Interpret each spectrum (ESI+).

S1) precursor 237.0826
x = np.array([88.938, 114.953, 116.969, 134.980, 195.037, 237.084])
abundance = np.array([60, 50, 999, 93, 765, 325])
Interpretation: Likely calcium adduct ion: CaC8H21O3S+. tR 8.7 min.

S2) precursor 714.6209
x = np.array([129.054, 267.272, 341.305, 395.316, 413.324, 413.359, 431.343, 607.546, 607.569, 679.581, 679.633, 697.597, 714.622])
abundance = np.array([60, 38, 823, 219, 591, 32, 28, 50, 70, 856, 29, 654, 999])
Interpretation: Ion formula C42H84NO7+; adduct and structure open. Likely class: Glycerolipids. tR 8.7 min.
Peak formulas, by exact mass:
- 129.054: C6H9O3+
- 341.305: C21H41O3+
- 413.324: C24H45O5+
- 607.569: C39H75O4+
- 697.597: C42H81O7+ (loss of NH3)
- 714.622: precursor

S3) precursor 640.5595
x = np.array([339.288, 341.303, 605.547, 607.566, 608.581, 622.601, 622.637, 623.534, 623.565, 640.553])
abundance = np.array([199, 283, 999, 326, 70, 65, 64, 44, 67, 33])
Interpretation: Likely inorganic or metal-containing ion. tR 8.9 min.

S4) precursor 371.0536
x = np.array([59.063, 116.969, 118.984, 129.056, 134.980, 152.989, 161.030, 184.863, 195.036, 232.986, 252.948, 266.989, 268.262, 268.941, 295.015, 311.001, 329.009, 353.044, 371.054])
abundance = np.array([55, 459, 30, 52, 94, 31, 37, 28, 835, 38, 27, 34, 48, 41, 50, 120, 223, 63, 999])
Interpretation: Likely metal adduct ion. tR 8.8 min.

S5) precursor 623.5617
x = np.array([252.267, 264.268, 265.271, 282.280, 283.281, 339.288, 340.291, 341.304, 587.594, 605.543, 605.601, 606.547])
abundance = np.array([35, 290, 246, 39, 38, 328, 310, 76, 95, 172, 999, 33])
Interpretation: Ion formula probably C39H75O5+. Some main peaks are unassigned, so the spectrum may be mixed. tR 8.6 min.

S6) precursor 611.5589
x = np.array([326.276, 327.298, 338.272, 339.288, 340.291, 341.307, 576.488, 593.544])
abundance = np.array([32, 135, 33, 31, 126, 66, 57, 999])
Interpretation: Ion formula probably C38H75O5+. Another ion of the same compound would help confirm this. tR 8.8 min.

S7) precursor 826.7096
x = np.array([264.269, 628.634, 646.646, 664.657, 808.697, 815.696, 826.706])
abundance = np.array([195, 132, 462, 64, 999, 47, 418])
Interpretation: Ion formula C49H96NO8+; adduct and structure open. tR 8.7 min.

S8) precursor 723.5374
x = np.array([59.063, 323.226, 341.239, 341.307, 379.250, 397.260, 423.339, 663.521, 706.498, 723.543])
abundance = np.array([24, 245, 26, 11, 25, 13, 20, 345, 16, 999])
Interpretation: Neutral losses: C2H4O2 to 663.521. Tentative formulas, best first: C39H77N2NaO6P+ (92% of fragment height). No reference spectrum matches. tR 8.9 min.

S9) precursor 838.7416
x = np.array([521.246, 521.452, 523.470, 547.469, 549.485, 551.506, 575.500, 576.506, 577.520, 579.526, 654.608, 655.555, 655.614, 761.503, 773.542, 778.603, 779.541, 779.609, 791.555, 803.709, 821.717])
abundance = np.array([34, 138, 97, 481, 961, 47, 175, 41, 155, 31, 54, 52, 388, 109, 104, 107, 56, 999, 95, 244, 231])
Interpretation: Ion formula probably C51H100NO7+. tR 9.1 min.

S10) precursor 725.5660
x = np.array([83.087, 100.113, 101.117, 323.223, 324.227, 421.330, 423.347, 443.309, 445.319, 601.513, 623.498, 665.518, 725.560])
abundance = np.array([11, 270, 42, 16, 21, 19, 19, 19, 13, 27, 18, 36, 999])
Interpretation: Small ions: 100.113 C6H14N+. Tentative formulas, best first: C41H77N2O8+ (68% of fragment height). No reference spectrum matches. tR 8.9 min.

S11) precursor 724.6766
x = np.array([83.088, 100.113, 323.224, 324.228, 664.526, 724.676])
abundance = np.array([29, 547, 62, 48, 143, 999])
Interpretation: Small ions: 100.113 C6H14N+. Tentative formulas, best first: C45H90NO5+ (60% of fragment height). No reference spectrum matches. tR 8.9 min.

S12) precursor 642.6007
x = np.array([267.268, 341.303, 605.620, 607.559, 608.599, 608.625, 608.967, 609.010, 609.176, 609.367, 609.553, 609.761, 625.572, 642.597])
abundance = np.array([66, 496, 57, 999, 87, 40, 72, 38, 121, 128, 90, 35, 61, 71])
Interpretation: Ion formula probably C39H80NO5+. Another ion of the same compound would help confirm this. tR 9.0 min.

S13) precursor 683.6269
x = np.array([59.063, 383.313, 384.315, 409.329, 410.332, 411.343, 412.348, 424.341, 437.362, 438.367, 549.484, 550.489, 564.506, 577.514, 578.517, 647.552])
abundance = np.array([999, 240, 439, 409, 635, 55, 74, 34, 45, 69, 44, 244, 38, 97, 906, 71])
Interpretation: Ion formula probably C44H84NaO3+. Another ion of the same compound would help confirm this. Some main peaks are unassigned, so the spectrum may be mixed. tR 8.9 min.

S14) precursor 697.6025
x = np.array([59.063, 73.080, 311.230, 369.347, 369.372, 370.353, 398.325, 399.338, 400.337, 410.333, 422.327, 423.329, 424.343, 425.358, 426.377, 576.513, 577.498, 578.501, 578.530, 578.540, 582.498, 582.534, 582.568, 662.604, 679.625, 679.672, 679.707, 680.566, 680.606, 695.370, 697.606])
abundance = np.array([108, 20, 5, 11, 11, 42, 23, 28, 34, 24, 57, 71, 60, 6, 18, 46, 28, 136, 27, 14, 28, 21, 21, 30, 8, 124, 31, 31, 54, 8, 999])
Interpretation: Ion formula probably C41H81N2O6+. Another ion of the same compound would help confirm this. tR 8.9 min.

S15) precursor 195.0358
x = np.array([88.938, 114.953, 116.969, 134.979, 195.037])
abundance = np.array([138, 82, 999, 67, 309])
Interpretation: Likely inorganic or metal-containing ion. tR 9.2 min.

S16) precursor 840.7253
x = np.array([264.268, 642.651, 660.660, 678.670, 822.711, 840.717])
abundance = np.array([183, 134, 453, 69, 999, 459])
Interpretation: Ion formula C50H98NO8+; adduct and structure open. tR 8.9 min.

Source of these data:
Source: Mus musculus
Run details: genotype: ob/+ heterozygote; time: 36 weeks of age; method: QTOF positive mode; strain: BTBR; treatment: high-fat diet (54% kcal lard); material: sciatic nerve
Dataset: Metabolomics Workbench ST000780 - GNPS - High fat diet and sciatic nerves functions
